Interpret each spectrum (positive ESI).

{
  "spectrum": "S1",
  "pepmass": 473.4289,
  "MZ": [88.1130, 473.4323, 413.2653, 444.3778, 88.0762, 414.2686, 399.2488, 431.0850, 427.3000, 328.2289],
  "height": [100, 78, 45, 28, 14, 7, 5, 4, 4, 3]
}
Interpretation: Small ions: 88.1130 C5H14N+, 88.0762 C4H10NO+. Retention 3.4 min.

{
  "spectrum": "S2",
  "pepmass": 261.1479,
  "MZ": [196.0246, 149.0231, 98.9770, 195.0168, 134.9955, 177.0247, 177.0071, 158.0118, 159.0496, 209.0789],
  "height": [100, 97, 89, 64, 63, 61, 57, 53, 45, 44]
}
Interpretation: Best ion formula, uncertain: C16H21O3+. Another ion of the same compound would help confirm this. Much of the strong signal is not assigned to this ion. Retention 3.4 min.

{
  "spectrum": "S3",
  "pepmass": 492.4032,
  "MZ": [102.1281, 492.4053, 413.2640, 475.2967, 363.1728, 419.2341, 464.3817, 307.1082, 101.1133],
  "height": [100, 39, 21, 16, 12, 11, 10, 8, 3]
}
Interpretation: Best ion formula, uncertain: C30H54NO4+. The call may need more than this one scan. Retention 4.8 min.

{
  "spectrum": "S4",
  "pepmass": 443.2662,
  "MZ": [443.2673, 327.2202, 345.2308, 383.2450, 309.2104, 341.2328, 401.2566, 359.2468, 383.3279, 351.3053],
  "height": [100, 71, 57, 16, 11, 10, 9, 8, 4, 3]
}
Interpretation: Best ion formula, uncertain: C25H41NaO3P+. May be an in-source fragment. Retention 3.2 min.

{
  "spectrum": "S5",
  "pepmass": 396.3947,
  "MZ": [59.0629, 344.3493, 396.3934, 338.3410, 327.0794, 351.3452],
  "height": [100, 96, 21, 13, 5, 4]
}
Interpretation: Best ion formula, uncertain: C24H50N3O+. Another ion of the same compound would help confirm this. Much of the strong signal is not assigned to this ion. Retention 4.5 min.

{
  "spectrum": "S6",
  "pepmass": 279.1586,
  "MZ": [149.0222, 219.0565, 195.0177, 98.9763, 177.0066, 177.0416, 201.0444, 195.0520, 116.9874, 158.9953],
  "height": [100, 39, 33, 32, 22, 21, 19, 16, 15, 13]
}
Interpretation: Ion C16H23O4+, likely [M+H]+ of C16H22O4; structure open. Much of the strong signal is not assigned to this ion. Retention 3.6 min.

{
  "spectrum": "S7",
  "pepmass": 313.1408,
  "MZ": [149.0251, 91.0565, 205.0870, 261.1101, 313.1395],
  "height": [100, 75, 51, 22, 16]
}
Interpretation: Best ion formula, uncertain: C19H21O4+. A better scan would help confirm this. Much of the strong signal is not assigned to this ion. Retention 5.2 min.

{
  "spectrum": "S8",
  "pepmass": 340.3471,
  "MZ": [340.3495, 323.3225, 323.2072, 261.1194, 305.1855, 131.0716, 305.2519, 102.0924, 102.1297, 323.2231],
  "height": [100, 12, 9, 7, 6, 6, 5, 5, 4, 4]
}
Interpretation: Losses from the precursor: NH3 to 323.3225. Retention 4.7 min.

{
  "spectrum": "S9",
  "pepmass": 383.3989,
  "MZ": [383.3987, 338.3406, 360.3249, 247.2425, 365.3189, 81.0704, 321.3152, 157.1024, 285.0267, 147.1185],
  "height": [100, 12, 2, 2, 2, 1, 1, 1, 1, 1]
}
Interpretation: Losses from the precursor: C2H7N to 338.3406. Small ions: 81.0704 C6H9+. Candidate ion formulas, none certain: C24H51N2O+ 0.18. Retention 4.5 min.

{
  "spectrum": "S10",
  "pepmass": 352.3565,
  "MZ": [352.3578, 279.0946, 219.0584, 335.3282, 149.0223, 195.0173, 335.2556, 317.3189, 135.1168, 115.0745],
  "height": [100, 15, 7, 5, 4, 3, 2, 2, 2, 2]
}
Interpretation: Losses from the precursor: H2O + NH3 to 317.3189. Small ions: 135.1168 C10H15+. Retention 5.1 min.

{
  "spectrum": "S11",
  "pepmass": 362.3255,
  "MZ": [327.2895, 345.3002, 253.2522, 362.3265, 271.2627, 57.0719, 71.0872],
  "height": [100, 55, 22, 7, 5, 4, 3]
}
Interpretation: Likely the lipid MG 17:0 (C20H40O4, [M+NH4]+). Retention 3.2 min.
Annotated peaks: 362.3265 C20H44NO4+ (precursor); 345.3002 C20H41O4+; 327.2895 C20H39O3+; 271.2627 C17H35O2+; 253.2522 C17H33O+

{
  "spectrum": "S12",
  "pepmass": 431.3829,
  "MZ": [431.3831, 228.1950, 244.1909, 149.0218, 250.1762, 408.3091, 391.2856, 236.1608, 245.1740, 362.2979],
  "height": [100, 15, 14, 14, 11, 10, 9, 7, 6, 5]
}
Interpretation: No confident match or formula. Retention 3.3 min.

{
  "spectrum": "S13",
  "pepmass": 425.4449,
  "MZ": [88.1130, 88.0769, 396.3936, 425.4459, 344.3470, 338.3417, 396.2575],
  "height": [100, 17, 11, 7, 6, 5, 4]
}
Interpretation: The ion is C27H57N2O+. A better scan would help confirm this. Retention 4.6 min.
Annotated peaks: 425.4459 C27H57N2O+ (precursor); 338.3417 C22H44NO+; 88.1130 C5H14N+

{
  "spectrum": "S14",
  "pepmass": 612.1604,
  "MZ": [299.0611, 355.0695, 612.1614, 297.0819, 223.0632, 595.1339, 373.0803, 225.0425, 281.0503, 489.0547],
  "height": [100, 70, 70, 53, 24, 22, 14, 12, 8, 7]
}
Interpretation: Likely siloxane background ion. Retention 5.4 min.

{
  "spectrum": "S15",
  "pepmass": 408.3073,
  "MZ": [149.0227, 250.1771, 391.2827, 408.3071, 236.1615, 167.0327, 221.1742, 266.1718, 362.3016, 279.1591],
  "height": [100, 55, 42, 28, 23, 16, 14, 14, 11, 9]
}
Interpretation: Ion C24H42NO4+, likely [M+NH4]+ of C24H38O4; structure open. Class: Benzene and substituted derivatives. Retention 3.3 min.
Ranked candidates for C24H38O4 [M+NH4]+: Bis(2-ethylhexyl) terephthalate, CCCCC(CC)COC(=O)c1ccc(C(=O)OCC(CC)CCCC)cc1, p=0.30; bis(2-ethylhexyl) benzene-1,3-dicarboxylate, CCCCC(CC)COC(=O)c1cccc(C(=O)OCC(CC)CCCC)c1, p=0.09; dioctyl benzene-1,4-dicarboxylate, CCCCCCCCOC(=O)c1ccc(C(=O)OCCCCCCCC)cc1, p=0.06; bis(6-methylheptyl) benzene-1,3-dicarboxylate, CC(C)CCCCCOC(=O)c1cccc(C(=O)OCCCCCC(C)C)c1, p=0.04; dioctyl benzene-1,3-dicarboxylate, CCCCCCCCOC(=O)c1cccc(C(=O)OCCCCCCCC)c1, p=0.04; none of these, p=0.47
Annotated peaks: 408.3071 C24H42NO4+ (precursor); 391.2827 C24H39O4+; 279.1591 C16H23O4+; 221.1742 C11H25O4+; 167.0327 C8H7O4+; 149.0227 C8H5O3+

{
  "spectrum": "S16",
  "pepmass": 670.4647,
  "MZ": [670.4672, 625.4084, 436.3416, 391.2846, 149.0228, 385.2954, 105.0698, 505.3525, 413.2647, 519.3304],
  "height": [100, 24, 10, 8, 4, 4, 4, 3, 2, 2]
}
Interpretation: Losses from the precursor: C2H7N to 625.4084. Small ions: 105.0698 C8H9+. Retention 5.0 min.

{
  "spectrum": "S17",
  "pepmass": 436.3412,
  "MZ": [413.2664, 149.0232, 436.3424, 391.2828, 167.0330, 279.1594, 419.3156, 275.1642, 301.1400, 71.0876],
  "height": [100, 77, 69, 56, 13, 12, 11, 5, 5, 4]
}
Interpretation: Ion C26H46NO4+, likely [M+NH4]+ of C26H42O4; structure open. Class: Benzene and substituted derivatives. A better scan would help confirm this. Retention 5.0 min.
Annotated peaks: 436.3424 C26H46NO4+ (precursor); 419.3156 C26H43O4+; 391.2828 C24H39O4+; 279.1594 C16H23O4+; 167.0330 C8H7O4+; 149.0232 C8H5O3+

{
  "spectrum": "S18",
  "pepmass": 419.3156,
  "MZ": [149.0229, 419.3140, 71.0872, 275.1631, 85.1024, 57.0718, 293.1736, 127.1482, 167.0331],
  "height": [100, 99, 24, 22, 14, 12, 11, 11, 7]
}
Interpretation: [M+H]+ of C26H42O4; probably Diisononyl phthalate, CC(C)CCCCCCOC(=O)c1ccccc1C(=O)OCCCCCCC(C)C or a near isomer. Class: Benzene and substituted derivatives. Retention 4.9 min.
Ranked candidates for C26H42O4 [M+H]+: Diisononyl phthalate, CC(C)CCCCCCOC(=O)c1ccccc1C(=O)OCCCCCCC(C)C, p=0.76; Bis(3,5,5-trimethylhexyl) phthalate, CC(CCOC(=O)c1ccccc1C(=O)OCCC(C)CC(C)(C)C)CC(C)(C)C, p=0.08; none of these, p=0.16
Annotated peaks: 419.3140 C26H43O4+ (precursor); 293.1736 C17H25O4+; 275.1631 C17H23O3+; 167.0331 C8H7O4+; 149.0229 C8H5O3+; 127.1482 C9H19+

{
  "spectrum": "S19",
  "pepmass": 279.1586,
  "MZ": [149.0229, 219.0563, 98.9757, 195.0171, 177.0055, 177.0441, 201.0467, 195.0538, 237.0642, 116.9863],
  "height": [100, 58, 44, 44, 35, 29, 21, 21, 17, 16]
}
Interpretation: Ion C16H23O4+, likely [M+H]+ of C16H22O4; structure open. Much of the strong signal is not assigned to this ion. Retention 5.0 min.

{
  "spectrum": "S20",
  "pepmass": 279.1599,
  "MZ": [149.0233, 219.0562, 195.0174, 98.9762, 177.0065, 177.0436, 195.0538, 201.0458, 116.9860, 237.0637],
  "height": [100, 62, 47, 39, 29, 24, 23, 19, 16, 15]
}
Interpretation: Ion C16H23O4+, likely [M+H]+ of C16H22O4; structure open. Much of the strong signal is not assigned to this ion. Retention 4.3 min.

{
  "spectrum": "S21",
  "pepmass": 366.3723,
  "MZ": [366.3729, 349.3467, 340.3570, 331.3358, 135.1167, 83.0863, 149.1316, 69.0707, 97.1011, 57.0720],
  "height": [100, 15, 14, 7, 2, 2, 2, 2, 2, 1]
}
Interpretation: A weak lead: FA 24:1 amide, C24H47NO, [M+H]+. Retention 5.4 min.
Annotated peaks: 366.3729 C24H48NO+ (precursor); 349.3467 C24H45O+; 340.3570 C22H46NO+; 331.3358 C24H43+; 149.1316 C11H17+; 135.1167 C10H15+; 97.1011 C7H13+; 83.0863 C6H11+; 69.0707 C5H9+

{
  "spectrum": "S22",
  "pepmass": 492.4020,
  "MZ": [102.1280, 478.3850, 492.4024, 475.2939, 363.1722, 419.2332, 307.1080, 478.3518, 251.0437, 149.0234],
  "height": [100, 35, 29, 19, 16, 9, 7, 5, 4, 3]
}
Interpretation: Best ion formula, uncertain: C30H54NO4+. A better scan would help confirm this. Retention 3.7 min.
Annotated peaks: 492.4024 C30H54NO4+ (precursor); 102.1280 C6H16N+

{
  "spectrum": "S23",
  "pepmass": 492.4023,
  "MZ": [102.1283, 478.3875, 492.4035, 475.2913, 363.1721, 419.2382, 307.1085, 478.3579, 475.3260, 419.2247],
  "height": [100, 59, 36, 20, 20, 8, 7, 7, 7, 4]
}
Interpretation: Best ion formula, uncertain: C30H54NO4+. A better scan would help confirm this. Retention 5.2 min.
Annotated peaks: 492.4035 C30H54NO4+ (precursor); 478.3875 C29H52NO4+; 102.1283 C6H16N+

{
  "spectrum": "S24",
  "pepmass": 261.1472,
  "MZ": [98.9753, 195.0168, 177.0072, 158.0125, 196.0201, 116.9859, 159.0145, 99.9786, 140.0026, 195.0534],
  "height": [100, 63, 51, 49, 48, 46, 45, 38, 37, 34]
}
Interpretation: Best ion formula, uncertain: C16H21O3+. Another ion of the same compound would help confirm this. Much of the strong signal is not assigned to this ion. Retention 4.4 min.

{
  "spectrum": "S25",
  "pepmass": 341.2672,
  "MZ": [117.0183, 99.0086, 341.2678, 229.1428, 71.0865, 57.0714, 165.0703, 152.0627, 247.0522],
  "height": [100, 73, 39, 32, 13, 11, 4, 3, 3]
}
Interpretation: Likely Bis(2-ethylhexyl), CCCCC(CC)COC(=O)C=CC(=O)OCC(CC)CCCC (C20H36O4, [M+H]+). Class: Fatty Acyls. Retention 3.5 min.
Ranked candidates for C20H36O4 [M+H]+: Bis(2-ethylhexyl), CCCCC(CC)COC(=O)C=CC(=O)OCC(CC)CCCC, p=0.79; none of these, p=0.21
Annotated peaks: 341.2678 C20H37O4+ (precursor); 229.1428 C12H21O4+; 117.0183 C4H5O4+; 99.0086 C4H3O3+; 71.0865 C5H11+

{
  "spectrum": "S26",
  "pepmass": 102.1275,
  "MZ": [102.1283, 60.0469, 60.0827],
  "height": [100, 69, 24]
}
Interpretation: Best ion formula, uncertain: C6H16N+. Retention 4.9 min.

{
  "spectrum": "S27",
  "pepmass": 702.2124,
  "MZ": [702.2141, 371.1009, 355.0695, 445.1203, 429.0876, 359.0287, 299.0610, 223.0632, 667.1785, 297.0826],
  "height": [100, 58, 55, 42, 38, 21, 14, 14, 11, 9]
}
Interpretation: Likely siloxane background ion. Retention 4.8 min.

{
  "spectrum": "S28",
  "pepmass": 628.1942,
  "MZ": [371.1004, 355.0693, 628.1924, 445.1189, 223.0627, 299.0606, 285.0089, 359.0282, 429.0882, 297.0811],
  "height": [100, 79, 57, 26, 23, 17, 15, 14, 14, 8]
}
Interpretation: Likely siloxane background ion. Retention 4.0 min.

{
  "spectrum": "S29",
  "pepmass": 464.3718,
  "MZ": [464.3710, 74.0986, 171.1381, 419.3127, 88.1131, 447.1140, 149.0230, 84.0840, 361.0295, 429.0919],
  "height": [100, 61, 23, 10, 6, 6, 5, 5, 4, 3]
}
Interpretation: Losses from the precursor: C2H7N to 419.3127. Small ions: 88.1131 C5H14N+. Retention 4.4 min.

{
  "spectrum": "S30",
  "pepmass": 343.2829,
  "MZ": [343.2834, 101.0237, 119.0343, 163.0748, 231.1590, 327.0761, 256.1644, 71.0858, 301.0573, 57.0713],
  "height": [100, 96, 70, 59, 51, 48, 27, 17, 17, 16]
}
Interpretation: Ion C20H39O4+, likely [M+H]+ of C20H38O4; structure open. Class: Fatty Acyls. Retention 3.7 min.
Ranked candidates for C20H38O4 [M+H]+: dioctyl butanedioate, CCCCCCCCOC(=O)CCC(=O)OCCCCCCCC, p=0.20; bis(2-ethylhexyl) butanedioate, CCCCC(CC)COC(=O)CCC(=O)OCC(CC)CCCC, p=0.07; 4-hexadecoxy-4-oxobutanoic acid, CCCCCCCCCCCCCCCCOC(=O)CCC(=O)O, p=0.03; none of these, p=0.70
Annotated peaks: 343.2834 C20H39O4+ (precursor); 231.1590 C12H23O4+; 119.0343 C4H7O4+; 101.0237 C4H5O3+; 71.0858 C5H11+

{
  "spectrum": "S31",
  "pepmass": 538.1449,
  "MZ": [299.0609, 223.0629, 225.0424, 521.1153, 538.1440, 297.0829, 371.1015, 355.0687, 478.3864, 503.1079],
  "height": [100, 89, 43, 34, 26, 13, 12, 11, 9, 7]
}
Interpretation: Likely siloxane background ion. Retention 4.4 min.

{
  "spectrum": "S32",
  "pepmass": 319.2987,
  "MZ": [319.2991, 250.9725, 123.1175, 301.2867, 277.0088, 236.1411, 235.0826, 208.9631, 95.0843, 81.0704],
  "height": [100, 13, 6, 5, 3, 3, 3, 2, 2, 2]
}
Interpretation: The ion is C22H39O+. Retention 4.0 min.

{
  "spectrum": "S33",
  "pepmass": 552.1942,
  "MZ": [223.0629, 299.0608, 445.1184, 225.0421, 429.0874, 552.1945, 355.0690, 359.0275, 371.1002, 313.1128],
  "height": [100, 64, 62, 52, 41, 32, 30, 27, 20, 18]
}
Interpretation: Likely siloxane background ion. Retention 5.3 min.

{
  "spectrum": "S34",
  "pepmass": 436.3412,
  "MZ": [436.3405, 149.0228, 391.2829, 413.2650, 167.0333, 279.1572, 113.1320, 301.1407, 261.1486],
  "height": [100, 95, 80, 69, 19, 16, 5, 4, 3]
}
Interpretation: Ion C26H46NO4+, likely [M+NH4]+ of C26H42O4; structure open. Class: Benzene and substituted derivatives. A better scan would help confirm this. Retention 3.6 min.
Annotated peaks: 436.3405 C26H46NO4+ (precursor); 391.2829 C24H39O4+; 279.1572 C16H23O4+; 167.0333 C8H7O4+; 149.0228 C8H5O3+; 113.1320 C8H17+

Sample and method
Material: lipid standards
Run type: standard
Dataset: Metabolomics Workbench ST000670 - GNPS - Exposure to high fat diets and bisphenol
